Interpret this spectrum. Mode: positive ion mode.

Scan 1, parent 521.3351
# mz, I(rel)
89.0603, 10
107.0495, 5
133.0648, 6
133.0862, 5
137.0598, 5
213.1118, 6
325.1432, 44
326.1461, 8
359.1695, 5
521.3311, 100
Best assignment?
Low-mass fragments fit 107.0495 C7H7O+, 89.0603 C4H9O2+. No formula scored well. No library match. Retention 222 s.

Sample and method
Listed for the study as a whole: Homo sapiens, environmental samples
Acquired on: Orbitrap (Q-Exactive)
Preparation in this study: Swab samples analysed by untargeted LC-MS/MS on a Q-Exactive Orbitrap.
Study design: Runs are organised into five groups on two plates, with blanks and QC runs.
Material: swab
